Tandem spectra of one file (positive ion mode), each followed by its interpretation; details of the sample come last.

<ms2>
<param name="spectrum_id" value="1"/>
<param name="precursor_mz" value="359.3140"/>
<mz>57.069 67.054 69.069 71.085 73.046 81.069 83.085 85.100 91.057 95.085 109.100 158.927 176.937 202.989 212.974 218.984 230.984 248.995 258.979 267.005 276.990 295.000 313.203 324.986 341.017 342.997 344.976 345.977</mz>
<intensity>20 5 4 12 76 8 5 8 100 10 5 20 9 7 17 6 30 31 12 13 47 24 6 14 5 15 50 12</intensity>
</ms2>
Composition C21H43O4+; not identified further. Much of the strong signal is not assigned to this ion. RT = 383 s

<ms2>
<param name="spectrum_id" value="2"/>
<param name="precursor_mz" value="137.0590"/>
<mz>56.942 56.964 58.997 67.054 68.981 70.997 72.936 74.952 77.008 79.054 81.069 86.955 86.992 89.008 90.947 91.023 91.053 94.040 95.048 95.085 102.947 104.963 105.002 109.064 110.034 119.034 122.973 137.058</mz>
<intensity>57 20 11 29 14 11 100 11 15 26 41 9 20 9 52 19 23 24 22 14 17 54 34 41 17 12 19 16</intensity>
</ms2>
Composition C8H9O2+; not identified further. A better scan would help confirm this. Much of the strong signal is not assigned to this ion. RT = 383 s

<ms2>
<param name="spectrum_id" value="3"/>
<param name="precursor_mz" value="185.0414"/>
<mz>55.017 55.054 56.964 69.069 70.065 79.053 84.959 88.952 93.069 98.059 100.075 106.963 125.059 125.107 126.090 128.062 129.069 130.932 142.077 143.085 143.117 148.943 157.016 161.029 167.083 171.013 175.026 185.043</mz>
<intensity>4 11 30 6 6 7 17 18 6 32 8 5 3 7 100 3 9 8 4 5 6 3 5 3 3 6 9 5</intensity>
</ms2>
Best ion formula, uncertain: C6H10NaO5+. The call may need more than this one scan. Much of the strong signal is not assigned to this ion. RT = 384 s

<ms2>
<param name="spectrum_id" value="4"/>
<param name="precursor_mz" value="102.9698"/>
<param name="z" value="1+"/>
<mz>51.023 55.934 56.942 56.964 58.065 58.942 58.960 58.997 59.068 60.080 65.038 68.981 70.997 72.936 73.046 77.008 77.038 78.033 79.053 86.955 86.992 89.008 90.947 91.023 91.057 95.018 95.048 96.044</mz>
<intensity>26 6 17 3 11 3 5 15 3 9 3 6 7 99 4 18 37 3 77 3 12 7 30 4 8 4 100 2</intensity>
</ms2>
Not annotated. RT = 384 s

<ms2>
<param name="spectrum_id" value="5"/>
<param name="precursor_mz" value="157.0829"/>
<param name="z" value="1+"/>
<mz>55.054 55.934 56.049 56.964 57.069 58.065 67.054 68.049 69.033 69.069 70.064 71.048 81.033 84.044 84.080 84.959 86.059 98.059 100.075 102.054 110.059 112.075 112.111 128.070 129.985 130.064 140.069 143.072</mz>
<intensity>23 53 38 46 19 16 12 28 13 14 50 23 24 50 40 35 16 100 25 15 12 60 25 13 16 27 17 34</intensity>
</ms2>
By mass alone: 128.070 C6H10NO2+, 112.075 C6H10NO+, 110.059 C6H8NO+, 102.054 C4H8NO2+, 100.075 C5H10NO+, 98.059 C5H8NO+, 86.059 C4H8NO+, 84.080 C5H10N+, 84.044 C4H6NO+, 81.033 C5H5O+, 57.069 C4H9+. RT = 384 s

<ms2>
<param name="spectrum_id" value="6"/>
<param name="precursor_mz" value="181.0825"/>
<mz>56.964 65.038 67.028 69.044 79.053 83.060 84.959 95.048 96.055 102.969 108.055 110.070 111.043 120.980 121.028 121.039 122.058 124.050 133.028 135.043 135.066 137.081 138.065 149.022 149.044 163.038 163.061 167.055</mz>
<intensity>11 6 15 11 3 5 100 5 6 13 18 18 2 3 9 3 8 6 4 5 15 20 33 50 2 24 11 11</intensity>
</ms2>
Best ion formula, uncertain: C8H14NaO3+. The call may need more than this one scan. Much of the strong signal is not assigned to this ion. RT = 385 s

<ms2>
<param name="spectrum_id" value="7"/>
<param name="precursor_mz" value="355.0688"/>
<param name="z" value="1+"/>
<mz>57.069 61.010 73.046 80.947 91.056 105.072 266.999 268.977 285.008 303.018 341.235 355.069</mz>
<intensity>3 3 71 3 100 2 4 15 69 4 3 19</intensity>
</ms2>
Likely siloxane background ion. Confidence 0.95. RT = 385 s

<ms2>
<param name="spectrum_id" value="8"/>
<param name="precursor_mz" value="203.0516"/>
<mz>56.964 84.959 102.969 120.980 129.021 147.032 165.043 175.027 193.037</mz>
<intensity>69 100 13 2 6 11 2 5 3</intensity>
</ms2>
Likely calcium adduct ion: CaC6H15N2OS+. Confidence 0.61. RT = 385 s

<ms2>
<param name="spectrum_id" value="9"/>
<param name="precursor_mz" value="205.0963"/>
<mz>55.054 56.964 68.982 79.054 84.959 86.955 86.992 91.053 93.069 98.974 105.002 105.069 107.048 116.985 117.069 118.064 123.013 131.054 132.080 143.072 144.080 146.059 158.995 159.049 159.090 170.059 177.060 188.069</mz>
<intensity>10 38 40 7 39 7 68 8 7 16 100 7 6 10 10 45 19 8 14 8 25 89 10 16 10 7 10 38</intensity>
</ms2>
Composition C11H13N2O2+; not identified further. Much of the strong signal is not assigned to this ion. RT = 385 s

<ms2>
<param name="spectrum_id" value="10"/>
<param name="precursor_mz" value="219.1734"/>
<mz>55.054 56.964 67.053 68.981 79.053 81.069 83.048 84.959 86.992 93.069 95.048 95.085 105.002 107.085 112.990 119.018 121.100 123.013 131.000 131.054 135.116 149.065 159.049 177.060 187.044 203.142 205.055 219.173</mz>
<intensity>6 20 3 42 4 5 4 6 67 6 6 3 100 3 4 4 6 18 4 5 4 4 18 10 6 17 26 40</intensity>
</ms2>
Best ion formula, uncertain: C15H23O+. Much of the strong signal is not assigned to this ion. RT = 385 s

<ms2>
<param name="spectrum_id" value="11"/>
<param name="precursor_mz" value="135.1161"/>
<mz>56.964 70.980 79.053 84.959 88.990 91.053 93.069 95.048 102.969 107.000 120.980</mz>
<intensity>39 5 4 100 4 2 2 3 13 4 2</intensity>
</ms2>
Best ion formula, uncertain: C10H15+. This ion alone may not settle the call. Much of the strong signal is not assigned to this ion. RT = 385 s

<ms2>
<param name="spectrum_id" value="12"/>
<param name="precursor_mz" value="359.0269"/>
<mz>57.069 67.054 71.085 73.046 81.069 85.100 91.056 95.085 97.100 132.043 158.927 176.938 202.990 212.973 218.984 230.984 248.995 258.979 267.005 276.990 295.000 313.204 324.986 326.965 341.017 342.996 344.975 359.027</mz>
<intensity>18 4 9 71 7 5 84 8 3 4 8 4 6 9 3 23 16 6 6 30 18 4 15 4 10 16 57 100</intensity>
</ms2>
By mass alone: 95.085 C7H11+, 85.100 C6H13+, 81.069 C6H9+, 71.085 C5H11+, 57.069 C4H9+. RT = 386 s

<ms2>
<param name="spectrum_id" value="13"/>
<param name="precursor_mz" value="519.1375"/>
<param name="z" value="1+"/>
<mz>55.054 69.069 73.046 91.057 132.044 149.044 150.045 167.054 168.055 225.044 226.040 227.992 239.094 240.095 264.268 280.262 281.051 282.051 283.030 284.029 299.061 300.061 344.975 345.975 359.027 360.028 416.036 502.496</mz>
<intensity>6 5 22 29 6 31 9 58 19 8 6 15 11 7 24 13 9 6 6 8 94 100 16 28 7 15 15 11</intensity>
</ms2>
Likely siloxane background ion. Confidence 0.95. RT = 387 s

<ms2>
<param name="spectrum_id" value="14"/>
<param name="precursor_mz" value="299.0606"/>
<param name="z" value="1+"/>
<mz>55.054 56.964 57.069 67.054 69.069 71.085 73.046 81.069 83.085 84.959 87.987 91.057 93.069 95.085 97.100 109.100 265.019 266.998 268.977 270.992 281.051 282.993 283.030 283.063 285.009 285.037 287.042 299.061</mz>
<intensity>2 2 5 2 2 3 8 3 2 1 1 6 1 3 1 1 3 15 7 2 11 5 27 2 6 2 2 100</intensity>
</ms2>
By mass alone: 95.085 C7H11+, 83.085 C6H11+, 81.069 C6H9+, 71.085 C5H11+, 69.069 C5H9+, 67.054 C5H7+, 57.069 C4H9+, 55.054 C4H7+. RT = 387 s

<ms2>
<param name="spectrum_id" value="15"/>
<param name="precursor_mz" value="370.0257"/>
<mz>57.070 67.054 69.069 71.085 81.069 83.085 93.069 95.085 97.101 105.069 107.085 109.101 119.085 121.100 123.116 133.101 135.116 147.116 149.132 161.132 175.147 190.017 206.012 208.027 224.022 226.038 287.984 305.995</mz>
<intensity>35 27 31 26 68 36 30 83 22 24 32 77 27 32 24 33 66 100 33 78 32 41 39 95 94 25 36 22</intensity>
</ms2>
By mass alone: 161.132 C12H17+, 149.132 C11H17+, 147.116 C11H15+, 135.116 C10H15+, 133.101 C10H13+, 123.116 C9H15+, 121.100 C9H13+, 119.085 C9H11+, 109.101 C8H13+, 107.085 C8H11+, 105.069 C8H9+, 97.101 C7H13+, 95.085 C7H11+, 93.069 C7H9+, 83.085 C6H11+, 81.069 C6H9+, 71.085 C5H11+, 69.069 C5H9+, 67.054 C5H7+, 57.070 C4H9+. RT = 387 s

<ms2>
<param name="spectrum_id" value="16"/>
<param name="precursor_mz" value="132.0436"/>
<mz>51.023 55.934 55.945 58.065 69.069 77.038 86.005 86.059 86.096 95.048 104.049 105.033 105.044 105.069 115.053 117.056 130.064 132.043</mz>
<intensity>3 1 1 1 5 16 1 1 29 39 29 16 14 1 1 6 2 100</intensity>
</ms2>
Best ion formula, uncertain: C8H6NO+. The call may need more than this one scan. RT = 388 s

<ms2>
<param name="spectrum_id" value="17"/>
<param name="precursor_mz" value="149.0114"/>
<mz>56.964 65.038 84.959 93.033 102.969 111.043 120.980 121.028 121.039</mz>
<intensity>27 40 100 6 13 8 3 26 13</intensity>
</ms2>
Precursor loses C2H6O to 102.969. RT = 388 s

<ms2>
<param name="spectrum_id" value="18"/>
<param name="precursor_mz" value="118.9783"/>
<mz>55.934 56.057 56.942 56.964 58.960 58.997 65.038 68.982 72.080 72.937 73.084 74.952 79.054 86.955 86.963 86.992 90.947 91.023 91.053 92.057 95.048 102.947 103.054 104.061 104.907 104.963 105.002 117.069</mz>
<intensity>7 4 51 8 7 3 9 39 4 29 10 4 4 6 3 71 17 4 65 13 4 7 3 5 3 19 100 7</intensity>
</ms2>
Likely iron adduct ion: FeC2H7O2+. Confidence 0.97. RT = 388 s

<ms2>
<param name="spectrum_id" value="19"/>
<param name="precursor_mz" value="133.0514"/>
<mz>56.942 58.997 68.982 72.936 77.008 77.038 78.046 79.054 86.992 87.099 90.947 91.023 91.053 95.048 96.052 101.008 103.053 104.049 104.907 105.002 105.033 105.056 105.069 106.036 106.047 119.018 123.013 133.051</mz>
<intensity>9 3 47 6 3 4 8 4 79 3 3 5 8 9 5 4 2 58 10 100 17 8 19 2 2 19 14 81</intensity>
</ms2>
By mass alone: 104.049 C7H6N+, 91.053 C7H7+. RT = 388 s

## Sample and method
Species: Homo sapiens
Mass spectrometer: Orbitrap Fusion Lumos
Method: C18 HSS T3, positive mode
Material: plasma (NIST RM 8231 suite)
Extract: cold ethanol protein precipitation
Group: suite 1 material A
Study: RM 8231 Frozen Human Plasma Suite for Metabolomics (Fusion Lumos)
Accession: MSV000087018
